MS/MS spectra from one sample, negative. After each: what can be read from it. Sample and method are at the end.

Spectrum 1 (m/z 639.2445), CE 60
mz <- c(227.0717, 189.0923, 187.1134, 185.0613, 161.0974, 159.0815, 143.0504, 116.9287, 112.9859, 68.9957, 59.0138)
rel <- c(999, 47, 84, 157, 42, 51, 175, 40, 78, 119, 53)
label <- c("C14H11O3-", "C12H13O2-", "C13H15O-", "C12H9O2-", "C11H13O-", "C11H11O-", "C10H7O-", NA, NA, NA, "C2H3O2-")
ID: Ion formula probably C34H39O12-. (p = 0.57). RT = 451 s

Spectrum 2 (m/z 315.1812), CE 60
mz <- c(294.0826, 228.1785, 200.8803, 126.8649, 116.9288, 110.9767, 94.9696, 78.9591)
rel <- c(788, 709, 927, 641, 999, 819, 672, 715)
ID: Ion formula probably C16H27O6-. Much of the strong signal is not assigned to this ion. RT = 466 s

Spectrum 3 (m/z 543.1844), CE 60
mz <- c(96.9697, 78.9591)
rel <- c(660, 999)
label <- c("H2O4P-", "O3P-")
ID: Ion formula probably C21H36O14P-. (p = 0.58). RT = 444 s

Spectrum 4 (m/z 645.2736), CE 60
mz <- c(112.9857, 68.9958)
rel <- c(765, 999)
label <- c("C2H2NaO4-", "CH2NaO2-")
ID: Ion formula probably C28H46NaO15-. Another ion of the same compound would help confirm this. (p = 0.84). RT = 453 s

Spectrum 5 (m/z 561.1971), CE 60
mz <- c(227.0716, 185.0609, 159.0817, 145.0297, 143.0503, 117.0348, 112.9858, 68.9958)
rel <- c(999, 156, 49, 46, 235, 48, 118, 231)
label <- c("C14H11O3-", "C12H9O2-", "C11H11O-", "C9H5O2-", "C10H7O-", "C8H5O-", NA, NA)
ID: Ion formula probably C28H33O12-. (p = 0.61). RT = 469 s

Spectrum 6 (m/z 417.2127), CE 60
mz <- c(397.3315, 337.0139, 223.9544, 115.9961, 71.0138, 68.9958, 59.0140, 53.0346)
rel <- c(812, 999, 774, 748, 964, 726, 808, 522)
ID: Ion formula probably C20H33O9-. Another ion of the same compound would help confirm this. Much of the strong signal is not assigned to this ion. RT = 444 s

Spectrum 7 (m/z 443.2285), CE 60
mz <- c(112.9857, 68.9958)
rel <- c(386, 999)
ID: Ion formula probably C22H35O9-. Another ion of the same compound would help confirm this. Much of the strong signal is not assigned to this ion. The spectrum may be mixed. RT = 462 s

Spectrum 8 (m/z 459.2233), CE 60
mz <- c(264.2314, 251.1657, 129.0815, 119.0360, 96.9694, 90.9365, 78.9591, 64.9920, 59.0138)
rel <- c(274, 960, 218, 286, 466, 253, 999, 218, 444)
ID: Ion formula probably C22H35O10-. Much of the strong signal is not assigned to this ion. RT = 454 s

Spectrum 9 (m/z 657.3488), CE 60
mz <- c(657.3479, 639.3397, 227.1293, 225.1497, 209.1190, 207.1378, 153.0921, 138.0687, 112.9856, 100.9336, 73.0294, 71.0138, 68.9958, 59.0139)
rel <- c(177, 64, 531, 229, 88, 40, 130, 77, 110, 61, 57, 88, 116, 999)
label <- c("C33H53O13- precursor", "C33H51O12-", "C12H19O4-", "C13H21O3-", "C12H17O3-", NA, "C9H13O2-", NA, NA, NA, "C3H5O2-", "C3H3O2-", NA, "C2H3O2-")
ID: Ion formula probably C33H53O13-. (p = 0.58). RT = 457 s

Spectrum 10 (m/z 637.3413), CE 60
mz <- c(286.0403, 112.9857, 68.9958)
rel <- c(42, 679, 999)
label <- c(NA, "C2H2NaO4-", "CH2NaO2-")
ID: Ion formula probably C28H54NaO14-. Another ion of the same compound would help confirm this. (p = 0.86). RT = 457 s

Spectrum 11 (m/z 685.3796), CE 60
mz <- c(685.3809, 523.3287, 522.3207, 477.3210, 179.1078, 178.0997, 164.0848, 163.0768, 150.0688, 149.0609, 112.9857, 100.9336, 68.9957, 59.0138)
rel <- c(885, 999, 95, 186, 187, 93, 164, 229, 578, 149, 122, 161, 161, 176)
label <- c("C35H57O13- precursor", "C29H47O8-", NA, NA, "C11H15O2-", NA, "C10H12O2-•", "C10H11O2-", "C9H10O2-•", "C9H9O2-", NA, NA, NA, "C2H3O2-")
ID: Ion formula probably C35H57O13-. (p = 0.81). RT = 458 s

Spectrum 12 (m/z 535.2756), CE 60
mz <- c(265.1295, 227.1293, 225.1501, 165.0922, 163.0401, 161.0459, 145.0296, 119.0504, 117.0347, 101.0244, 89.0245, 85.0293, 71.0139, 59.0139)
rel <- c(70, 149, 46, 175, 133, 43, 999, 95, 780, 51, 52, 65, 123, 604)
label <- c("C11H21O7-", "C12H19O4-", "C13H21O3-", "C10H13O2-", "C9H7O3-", "C6H9O5-", "C9H5O2-", "C8H7O-", "C8H5O-", "C4H5O3-", "C3H5O3-", "C4H5O2-", "C3H3O2-", "C2H3O2-")
ID: Ion formula probably C25H43O12-. (p = 0.87). RT = 444 s

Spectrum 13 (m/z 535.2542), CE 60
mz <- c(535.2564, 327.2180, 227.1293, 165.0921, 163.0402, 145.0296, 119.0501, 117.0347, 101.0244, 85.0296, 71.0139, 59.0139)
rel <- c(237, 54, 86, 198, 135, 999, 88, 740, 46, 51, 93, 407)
label <- c("C28H39O10- precursor", "C18H31O5-", "C12H19O4-", "C10H13O2-", "C9H7O3-", "C9H5O2-", "C8H7O-", "C8H5O-", "C4H5O3-", "C4H5O2-", "C3H3O2-", "C2H3O2-")
ID: Ion formula probably C28H39O10-. (p = 0.63) The spectrum may be mixed. RT = 445 s

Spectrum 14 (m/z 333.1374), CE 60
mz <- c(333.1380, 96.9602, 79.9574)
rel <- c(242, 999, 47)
label <- c("C15H25O6S- precursor", "HO4S-", NA)
ID: Ion formula probably C15H25O6S-. (p = 0.54). RT = 447 s

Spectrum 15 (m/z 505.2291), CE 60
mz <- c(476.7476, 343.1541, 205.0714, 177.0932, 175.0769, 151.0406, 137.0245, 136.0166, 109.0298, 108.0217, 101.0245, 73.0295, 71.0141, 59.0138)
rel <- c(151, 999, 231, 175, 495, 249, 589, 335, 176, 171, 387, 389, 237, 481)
label <- c(NA, NA, "C8H13O6-", "C11H13O2-", "C11H11O2-", "C8H7O3-", "C7H5O3-", "C7H4O3-•", "C6H5O2-", "C6H4O2-•", "C4H5O3-", "C3H5O2-", "C3H3O2-", "C2H3O2-")
ID: Ion formula probably C23H37O12-. (p = 0.81). RT = 459 s

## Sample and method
Organism or sample type: Quercus ilex
Instrument: Thermo Q Exactive Orbitrap
Method: negative mode
Treatment: control (watered, not inoculated)
Material: leaf
Time: day 12
Sample: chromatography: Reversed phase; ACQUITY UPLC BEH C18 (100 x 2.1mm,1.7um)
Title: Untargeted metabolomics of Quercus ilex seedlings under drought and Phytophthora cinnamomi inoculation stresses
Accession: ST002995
